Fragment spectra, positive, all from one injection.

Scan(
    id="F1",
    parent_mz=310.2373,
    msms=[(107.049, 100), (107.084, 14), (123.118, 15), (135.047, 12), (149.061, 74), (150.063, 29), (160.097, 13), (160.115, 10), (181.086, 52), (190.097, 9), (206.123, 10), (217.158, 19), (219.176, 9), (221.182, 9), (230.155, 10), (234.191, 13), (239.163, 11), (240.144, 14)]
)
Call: Best ion formula, uncertain: C18H32NO3+. (p = 0.89). Eluted at 6.6 min.
Peak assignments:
- 239.163: C14H23O3+ (C4H9N lost)
- 230.155: C15H20NO+ (C3H12O2 lost)
- 217.158: C15H21O+ (C3H11NO2 lost)
- 181.086: C10H13O3+
- 160.097: C7H14NO3+
- 107.084: C8H11+
- 107.049: C7H7O+

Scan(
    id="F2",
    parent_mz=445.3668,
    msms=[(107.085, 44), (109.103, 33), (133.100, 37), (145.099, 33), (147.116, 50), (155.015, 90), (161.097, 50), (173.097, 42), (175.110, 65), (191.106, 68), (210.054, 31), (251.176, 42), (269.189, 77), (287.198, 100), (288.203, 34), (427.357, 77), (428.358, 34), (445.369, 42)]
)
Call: C29H49O3+; most likely C29H48O3 as [M+H]+. No structure assigned. Class: Steroids and steroid derivatives. (p = 0.79). Eluted at 6.6 min.
Peak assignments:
- 445.369: precursor
- 427.357: C29H47O2+ (H2O lost)
- 287.198: C19H27O2+
- 191.106: C12H15O2+
- 175.110: C12H15O+
- 173.097: C12H13O+
- 147.116: C11H15+
- 133.100: C10H13+
- 107.085: C8H11+

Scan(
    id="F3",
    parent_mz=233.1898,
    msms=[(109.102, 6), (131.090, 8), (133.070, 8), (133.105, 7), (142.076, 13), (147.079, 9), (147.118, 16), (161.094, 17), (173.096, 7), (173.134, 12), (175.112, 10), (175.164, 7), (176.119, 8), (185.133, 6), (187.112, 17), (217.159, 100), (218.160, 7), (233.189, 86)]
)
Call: C16H25O+; most likely C16H24O as [M+H]+. No structure assigned. This scan alone may not settle the call. (p = 0.80). Eluted at 6.6 min.
Peak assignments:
- 233.189: precursor
- 217.159: C15H21O+ (CH4 lost)
- 185.133: C14H17+ (C2H8O lost)
- 175.112: C12H15O+ (C4H10 lost)
- 147.079: C10H11O+ (C6H14 lost)

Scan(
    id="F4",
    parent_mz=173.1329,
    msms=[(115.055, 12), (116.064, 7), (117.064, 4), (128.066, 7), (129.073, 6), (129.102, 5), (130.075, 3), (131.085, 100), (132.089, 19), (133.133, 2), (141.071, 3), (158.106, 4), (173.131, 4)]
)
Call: Ranked ion formulas (unconfirmed): C13H17+ 0.73. If C13H17+: fragments: 131.085 C10H11+, 115.055 C9H7+. Mass differences fit C3H6 to 131.085. Eluted at 6.6 min.

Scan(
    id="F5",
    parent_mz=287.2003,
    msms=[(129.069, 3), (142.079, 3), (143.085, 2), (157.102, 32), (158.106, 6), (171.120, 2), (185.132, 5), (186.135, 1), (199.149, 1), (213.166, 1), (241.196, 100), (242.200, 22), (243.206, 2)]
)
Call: Best ion formula, uncertain: C19H27O2+. This ion alone may not settle the call. (p = 0.87). Eluted at 6.7 min.
Peak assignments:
- 241.196: C18H25+ (CH2O2 lost)
- 185.132: C14H17+

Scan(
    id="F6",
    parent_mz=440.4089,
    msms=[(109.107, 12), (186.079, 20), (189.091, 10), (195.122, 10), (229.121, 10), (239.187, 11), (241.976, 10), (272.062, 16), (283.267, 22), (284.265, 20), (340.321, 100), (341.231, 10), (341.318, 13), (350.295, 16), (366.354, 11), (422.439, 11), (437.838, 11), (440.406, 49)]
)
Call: Best ion formula, uncertain: C27H54NO3+. This scan alone may not settle the call. Eluted at 6.7 min.

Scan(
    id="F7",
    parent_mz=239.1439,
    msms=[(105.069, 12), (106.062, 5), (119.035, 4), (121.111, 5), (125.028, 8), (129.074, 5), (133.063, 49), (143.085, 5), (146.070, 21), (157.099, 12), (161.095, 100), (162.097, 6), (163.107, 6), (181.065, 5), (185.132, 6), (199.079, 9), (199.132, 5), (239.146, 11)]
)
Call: Best ion formula, uncertain: C17H19O+. This scan alone may not settle the call. (p = 0.82). Eluted at 6.8 min.
Peak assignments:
- 185.132: C14H17+ (C3H2O lost)
- 181.065: C13H9O+ (C4H10 lost)
- 161.095: C11H13O+ (C6H6 lost)
- 143.085: C11H11+ (C6H8O lost)
- 105.069: C8H9+

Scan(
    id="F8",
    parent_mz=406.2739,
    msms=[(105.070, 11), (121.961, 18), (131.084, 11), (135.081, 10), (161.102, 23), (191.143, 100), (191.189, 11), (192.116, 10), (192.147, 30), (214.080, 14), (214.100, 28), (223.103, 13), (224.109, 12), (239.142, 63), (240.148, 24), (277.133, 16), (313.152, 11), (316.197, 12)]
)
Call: Best ion formula, uncertain: C27H36NO2+. This scan alone may not settle the call. Eluted at 6.8 min.

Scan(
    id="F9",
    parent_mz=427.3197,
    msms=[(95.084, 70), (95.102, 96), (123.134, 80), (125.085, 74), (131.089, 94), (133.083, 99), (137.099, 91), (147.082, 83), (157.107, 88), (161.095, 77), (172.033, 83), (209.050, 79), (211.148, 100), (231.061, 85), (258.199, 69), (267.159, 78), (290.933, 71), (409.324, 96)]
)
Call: Best ion formula, uncertain: C28H43O3+. Some main peaks are unassigned, so the spectrum may be mixed. Eluted at 6.8 min.

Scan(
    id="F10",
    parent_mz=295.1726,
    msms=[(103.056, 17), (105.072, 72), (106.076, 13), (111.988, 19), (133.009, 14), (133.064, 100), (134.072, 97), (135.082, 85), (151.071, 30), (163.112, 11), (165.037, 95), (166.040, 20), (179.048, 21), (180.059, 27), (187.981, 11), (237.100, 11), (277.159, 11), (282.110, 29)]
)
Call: Ranked ion formulas (unconfirmed): C17H27O2S+ 0.19. Low-mass fragments fit 163.112 C11H15O+. Eluted at 6.8 min.

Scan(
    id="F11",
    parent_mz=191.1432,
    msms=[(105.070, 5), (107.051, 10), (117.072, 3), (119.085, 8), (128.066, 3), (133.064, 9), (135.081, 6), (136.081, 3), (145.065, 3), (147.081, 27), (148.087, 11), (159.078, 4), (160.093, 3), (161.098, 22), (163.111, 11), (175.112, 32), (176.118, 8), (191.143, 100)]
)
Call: Best ion formula, uncertain: C13H19O+. (p = 0.83). Eluted at 6.8 min.
Peak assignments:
- 191.143: precursor
- 175.112: C12H15O+ (CH4 lost)
- 163.111: C11H15O+ (C2H4 lost)
- 147.081: C10H11O+ (C3H8 lost)
- 135.081: C9H11O+ (C4H8 lost)
- 133.064: C9H9O+ (C4H10 lost)
- 119.085: C9H11+ (C4H8O lost)
- 105.070: C8H9+ (C5H10O lost)

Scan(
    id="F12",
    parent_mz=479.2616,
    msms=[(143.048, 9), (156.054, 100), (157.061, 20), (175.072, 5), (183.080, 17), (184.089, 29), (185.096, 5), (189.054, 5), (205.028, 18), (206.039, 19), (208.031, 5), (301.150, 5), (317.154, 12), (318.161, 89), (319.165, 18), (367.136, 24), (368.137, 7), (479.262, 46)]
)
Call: Best ion formula, uncertain: C25H44NaO3S2+. (p = 0.65). Eluted at 6.8 min.
Peak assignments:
- 479.262: precursor
- 367.136: C17H28NaO3S2+
- 317.154: C17H26NaO2S+
- 175.072: C9H12NaO2+
- 157.061: C9H10NaO+
- 143.048: C10H7O+

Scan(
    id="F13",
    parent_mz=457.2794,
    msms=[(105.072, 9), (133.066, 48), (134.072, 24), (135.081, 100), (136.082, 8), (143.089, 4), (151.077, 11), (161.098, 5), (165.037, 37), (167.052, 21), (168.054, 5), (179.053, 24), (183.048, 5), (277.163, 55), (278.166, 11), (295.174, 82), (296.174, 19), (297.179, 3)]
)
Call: C25H45O3S2+; most likely C25H44O3S2 as [M+H]+. No structure assigned. (p = 0.81). Eluted at 6.8 min.
Peak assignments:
- 183.048: C9H11O2S+
- 179.053: C10H11OS+
- 167.052: C9H11OS+
- 165.037: C9H9OS+
- 161.098: C8H17OS+
- 143.089: C8H15S+
- 135.081: C9H11O+
- 105.072: C5H13S+

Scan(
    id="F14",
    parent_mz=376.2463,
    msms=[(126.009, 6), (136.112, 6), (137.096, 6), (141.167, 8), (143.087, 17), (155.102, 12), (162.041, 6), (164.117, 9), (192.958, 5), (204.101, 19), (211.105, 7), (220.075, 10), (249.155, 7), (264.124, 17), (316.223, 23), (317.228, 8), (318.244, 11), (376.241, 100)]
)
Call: Mass differences fit C2H4O2 to 316.223. Low-mass fragments fit 136.112 C9H14N+. Eluted at 6.9 min.

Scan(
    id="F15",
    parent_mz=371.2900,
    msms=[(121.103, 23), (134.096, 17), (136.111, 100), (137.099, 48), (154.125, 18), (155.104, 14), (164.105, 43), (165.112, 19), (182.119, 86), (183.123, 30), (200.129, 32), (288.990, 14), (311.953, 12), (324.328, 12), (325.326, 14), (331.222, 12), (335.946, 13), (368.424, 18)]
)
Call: Composition C20H39N2O4+; not identified further. Eluted at 6.9 min.

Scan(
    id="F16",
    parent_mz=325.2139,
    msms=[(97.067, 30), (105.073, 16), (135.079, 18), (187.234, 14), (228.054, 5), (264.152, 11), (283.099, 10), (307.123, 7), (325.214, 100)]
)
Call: Composition C20H30NaO2+; not identified further. This ion alone may not settle the call. Eluted at 7.0 min.

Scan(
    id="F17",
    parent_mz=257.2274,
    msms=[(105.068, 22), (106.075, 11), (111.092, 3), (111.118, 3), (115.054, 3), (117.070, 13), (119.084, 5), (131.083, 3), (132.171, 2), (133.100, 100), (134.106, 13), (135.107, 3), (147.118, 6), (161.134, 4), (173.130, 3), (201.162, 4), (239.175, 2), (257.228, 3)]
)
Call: Best ion formula, uncertain: C19H29+. May be an in-source fragment. (p = 0.85). Eluted at 7.0 min.
Peak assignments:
- 257.228: precursor
- 201.162: C15H21+ (C4H8 lost)
- 133.100: C10H13+
- 117.070: C9H9+
- 105.068: C8H9+

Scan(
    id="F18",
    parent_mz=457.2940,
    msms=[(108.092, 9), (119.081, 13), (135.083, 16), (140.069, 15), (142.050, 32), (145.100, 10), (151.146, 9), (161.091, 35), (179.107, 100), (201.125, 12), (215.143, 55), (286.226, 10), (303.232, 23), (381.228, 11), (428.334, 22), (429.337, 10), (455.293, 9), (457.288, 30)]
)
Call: Best ion formula, uncertain: C28H41O5+. (p = 0.83). Eluted at 7.0 min.
Peak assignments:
- 303.232: C20H31O2+
- 215.143: C15H19O+
- 201.125: C14H17O+
- 179.107: C11H15O2+
- 145.100: C11H13+

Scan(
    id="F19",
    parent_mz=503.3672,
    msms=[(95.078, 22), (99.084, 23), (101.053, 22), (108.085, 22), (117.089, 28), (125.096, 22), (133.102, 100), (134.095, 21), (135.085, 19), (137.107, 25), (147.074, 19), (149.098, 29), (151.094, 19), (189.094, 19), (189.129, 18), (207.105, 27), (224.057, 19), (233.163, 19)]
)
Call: Low-mass fragments fit 137.107 C8H13N2+, 133.102 C10H13+. Eluted at 7.0 min.

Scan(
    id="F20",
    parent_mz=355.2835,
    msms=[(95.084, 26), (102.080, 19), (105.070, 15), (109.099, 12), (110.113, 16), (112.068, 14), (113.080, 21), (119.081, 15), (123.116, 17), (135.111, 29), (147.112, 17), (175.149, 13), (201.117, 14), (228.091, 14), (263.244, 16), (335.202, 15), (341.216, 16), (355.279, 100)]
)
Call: Low-mass fragments fit 123.116 C9H15+, 105.070 C8H9+. Eluted at 7.1 min.

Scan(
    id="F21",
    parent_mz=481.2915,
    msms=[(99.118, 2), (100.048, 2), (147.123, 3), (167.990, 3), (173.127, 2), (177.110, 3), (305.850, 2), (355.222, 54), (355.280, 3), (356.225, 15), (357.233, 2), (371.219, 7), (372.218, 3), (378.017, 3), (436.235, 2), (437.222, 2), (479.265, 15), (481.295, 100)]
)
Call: Best ion formula, uncertain: C28H42NaO5+. This scan alone may not settle the call. (p = 0.72). Eluted at 7.1 min.
Peak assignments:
- 481.295: precursor
- 355.222: C21H32NaO3+
Chance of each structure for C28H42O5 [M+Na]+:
- Chaxine B, CC(C)C(C)C=CC(C)C1CCC2C(=CC(=O)OC3(C)CCC(O)CC3=O)C(=O)CCC21C (0.26)
- none of these (0.74)

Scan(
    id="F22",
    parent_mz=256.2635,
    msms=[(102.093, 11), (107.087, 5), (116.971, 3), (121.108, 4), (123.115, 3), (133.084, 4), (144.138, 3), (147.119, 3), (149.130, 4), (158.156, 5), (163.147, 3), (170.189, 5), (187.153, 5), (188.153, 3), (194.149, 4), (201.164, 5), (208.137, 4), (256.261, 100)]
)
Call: Best ion formula, uncertain: C16H34NO+. Eluted at 7.2 min.

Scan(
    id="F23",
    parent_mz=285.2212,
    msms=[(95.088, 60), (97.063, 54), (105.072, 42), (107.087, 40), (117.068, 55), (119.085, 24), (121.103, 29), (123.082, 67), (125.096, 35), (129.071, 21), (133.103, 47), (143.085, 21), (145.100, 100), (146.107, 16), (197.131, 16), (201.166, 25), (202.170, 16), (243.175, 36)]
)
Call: Best ion formula, uncertain: C20H29O+. (p = 0.87). Eluted at 7.2 min.
Peak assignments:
- 243.175: C17H23O+ (C3H6 lost)
- 197.131: C15H17+ (C5H12O lost)
- 145.100: C11H13+
- 143.085: C11H11+
- 125.096: C8H13O+
- 119.085: C9H11+
- 117.068: C9H9+
- 97.063: C6H9O+
Chance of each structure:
- Cingestol, C#CC1(O)CCC2C3CC=C4CCCCC4C3CCC21C as [M+H]+ (0.07)
- Mibolerone, CC1CC2=CC(=O)CCC2C2CCC3(C)C(CCC3(C)O)C12 as [M+H-H2O]+ (0.05)
- none of these (0.88)

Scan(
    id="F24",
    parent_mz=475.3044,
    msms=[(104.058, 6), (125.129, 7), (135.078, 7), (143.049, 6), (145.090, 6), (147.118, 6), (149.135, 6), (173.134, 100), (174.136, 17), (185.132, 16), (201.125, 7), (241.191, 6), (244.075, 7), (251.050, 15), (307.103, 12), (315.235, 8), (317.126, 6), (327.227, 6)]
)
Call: Best ion formula, uncertain: C28H43O6+. This ion alone may not settle the call. Eluted at 7.3 min.

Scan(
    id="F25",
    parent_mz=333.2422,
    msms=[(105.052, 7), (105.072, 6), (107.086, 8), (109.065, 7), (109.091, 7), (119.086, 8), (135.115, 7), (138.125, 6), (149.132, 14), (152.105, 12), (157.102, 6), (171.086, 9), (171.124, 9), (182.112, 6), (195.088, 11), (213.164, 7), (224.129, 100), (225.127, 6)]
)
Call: Best ion formula, uncertain: C21H33O3+. Some main peaks are unassigned, so the spectrum may be mixed. Eluted at 7.4 min.

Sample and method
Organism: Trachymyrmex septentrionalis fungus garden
Acquired on: maXis
Extract: DCM:MeOH 2:1
Material: fungus garden
Method: C18 UHPLC, maXis Q-TOF ESI
Project: 20180213 NSF FGA metadata MassIVE
MassIVE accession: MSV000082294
